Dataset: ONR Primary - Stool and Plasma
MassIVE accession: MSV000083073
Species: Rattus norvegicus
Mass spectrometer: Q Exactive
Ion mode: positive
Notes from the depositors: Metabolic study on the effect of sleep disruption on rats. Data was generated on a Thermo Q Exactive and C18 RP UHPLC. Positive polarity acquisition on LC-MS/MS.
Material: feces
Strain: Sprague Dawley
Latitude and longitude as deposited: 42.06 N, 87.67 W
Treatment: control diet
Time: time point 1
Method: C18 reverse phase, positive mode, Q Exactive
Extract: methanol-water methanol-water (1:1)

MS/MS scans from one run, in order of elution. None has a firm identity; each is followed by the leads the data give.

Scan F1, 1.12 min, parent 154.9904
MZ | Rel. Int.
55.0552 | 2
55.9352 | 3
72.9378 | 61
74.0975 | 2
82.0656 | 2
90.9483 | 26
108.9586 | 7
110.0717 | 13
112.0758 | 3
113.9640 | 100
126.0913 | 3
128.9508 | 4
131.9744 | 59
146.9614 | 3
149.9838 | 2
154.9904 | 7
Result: Likely inorganic or metal-containing ion. Confidence 0.80.

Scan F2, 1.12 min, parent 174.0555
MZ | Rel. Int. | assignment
57.0765 | 3 | 
70.0659 | 7 | 
71.0498 | 6 | 
81.9331 | 2 | 
84.0813 | 7 | 
86.0063 | 5 | 
86.0967 | 4 | 
89.0769 | 2 | 
95.8883 | 2 | 
128.0165 | 4 | 
130.0659 | 3 | 
146.0600 | 100 | C9H8NO+ (loss of CO)
147.0640 | 5 | 
148.1125 | 5 | 
150.0139 | 4 | 
155.0927 | 3 | 
174.0551 | 63 | precursor
Result: Tentatively 2-quinolinecarboxylic acid, O=C(O)c1ccc2ccccc2n1 (C10H7NO2, [M+H]+). This scan alone may not settle the call. Confidence 0.63.
Candidates for C10H7NO2 [M+H]+, with the chance of each: 0.63 2-quinolinecarboxylic acid, O=C(O)c1ccc2ccccc2n1; 0.37 something else

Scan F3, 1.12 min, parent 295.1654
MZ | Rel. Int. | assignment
84.0449 | 4 | 
84.0813 | 16 | C5H10N+
86.0970 | 100 | C5H12N+
87.1006 | 3 | 
100.0762 | 12 | C5H10NO+
120.0815 | 4 | C8H10N+
130.0858 | 3 | 
136.0757 | 12 | C8H10NO+
158.8196 | 3 | 
165.0544 | 7 | C9H9O3+
176.1660 | 3 | 
177.1022 | 4 | 
180.1020 | 5 | C10H14NO2+
182.0813 | 12 | C9H12NO3+
250.1064 | 5 | 
295.1648 | 16 | precursor
Result: [M+H]+ of C15H22N2O4; probably H-Leu-Tyr-OH, CC(C)CC(N)C(=O)NC(Cc1ccc(O)cc1)C(=O)O or a near isomer. Confidence 0.81.
Candidates for C15H22N2O4 [M+H]+, with the chance of each: 0.27 Ile-Tyr, CCC(C)C(N)C(=O)NC(Cc1ccc(O)cc1)C(=O)O; 0.11 H-Leu-Tyr-OH, CC(C)CC(N)C(=O)NC(Cc1ccc(O)cc1)C(=O)O; 0.62 something else

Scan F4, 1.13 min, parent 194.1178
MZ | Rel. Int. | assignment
58.0660 | 12 | C3H8N+
84.0813 | 4 | C5H10N+
105.0701 | 2 | C8H9+ (loss of C3H7NO2)
107.0494 | 4 | C7H7O+ (loss of C4H9NO)
135.0442 | 55 | C8H7O2+ (loss of C3H9N)
188.9253 | 4 | 
194.1176 | 100 | precursor
Result: Tentatively (4-carboxyphenyl)methyl-trimethylazanium, C[N+](C)(C)Cc1ccc(C(=O)O)cc1 (C11H16NO2, [M]+). Confidence 0.57.
Candidates for C11H16NO2 [M]+, with the chance of each: 0.57 (4-carboxyphenyl)methyl-trimethylazanium, C[N+](C)(C)Cc1ccc(C(=O)O)cc1; 0.06 (3-carboxyphenyl)methyl-trimethylazanium, C[N+](C)(C)Cc1cccc(C(=O)O)c1; 0.37 something else

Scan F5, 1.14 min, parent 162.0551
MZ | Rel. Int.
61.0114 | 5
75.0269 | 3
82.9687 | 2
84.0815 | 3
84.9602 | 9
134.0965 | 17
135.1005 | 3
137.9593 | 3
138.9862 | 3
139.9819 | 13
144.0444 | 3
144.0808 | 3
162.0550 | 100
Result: Tentative composition C9H8NO2+. This scan alone may not settle the call.

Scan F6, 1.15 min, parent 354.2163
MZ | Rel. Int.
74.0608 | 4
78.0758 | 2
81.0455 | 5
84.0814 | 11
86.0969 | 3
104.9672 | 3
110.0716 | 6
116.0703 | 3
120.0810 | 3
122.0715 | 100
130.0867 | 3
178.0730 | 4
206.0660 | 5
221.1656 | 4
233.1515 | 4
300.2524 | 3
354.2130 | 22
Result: By mass alone: 122.0715 C6H8N3+, 110.0716 C5H8N3+, 84.0814 C5H10N+. Ranked ion formulas (unconfirmed): C21H28N3O2+ (score 0.23, explains 72%). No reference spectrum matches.

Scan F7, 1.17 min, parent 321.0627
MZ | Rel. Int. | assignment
50.0286 | 4 | 
70.0658 | 12 | C4H8N+
84.0814 | 15 | C5H10N+
86.0968 | 8 | C5H12N+
159.0278 | 100 | C5H4N4NaO+
249.0711 | 7 | 
Result: Tentatively 5'-Methylthioinosine, CSCC1OC(n2cnc3c(=O)[nH]cnc32)C(O)C1O (C11H14N4O4S, [M+Na]+). Confidence 0.54.
Candidates for C11H14N4O4S [M+Na]+, with the chance of each: 0.54 5'-Methylthioinosine, CSCC1OC(n2cnc3c(=O)[nH]cnc32)C(O)C1O; 0.05 CC1(n2cnc3c(=O)[nH]cnc32)OC(CO)C(O)C1S; 0.04 CSC1OC(Cn2cnc3c(=O)[nH]cnc32)C(O)C1O; 0.37 something else

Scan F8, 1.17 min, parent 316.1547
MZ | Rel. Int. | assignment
52.9196 | 2 | 
55.0551 | 9 | C4H7+
70.0659 | 11 | C4H8N+
72.0817 | 3 | C4H10N+
83.0499 | 5 | C5H7O+
84.0449 | 3 | C4H6NO+
84.0813 | 11 | C5H10N+
86.0971 | 8 | C5H12N+
101.0600 | 13 | C5H9O2+
116.0710 | 3 | C5H10NO2+
120.0931 | 2 | 
129.1020 | 3 | 
130.0861 | 2 | C6H12NO2+
155.9279 | 3 | 
157.0977 | 6 | 
168.9745 | 3 | 
185.0844 | 8 | C12H11NO+•
216.1021 | 32 | C13H14NO2+
229.1545 | 5 | 
247.7898 | 3 | 
261.8449 | 3 | 
284.1300 | 4 | C17H18NO3+ (loss of CH4O)
285.1351 | 9 | C17H19NO3+•
299.1024 | 5 | 
316.1544 | 100 | precursor
Result: The ion is C18H22NO4+. This scan alone may not settle the call. Confidence 0.96.
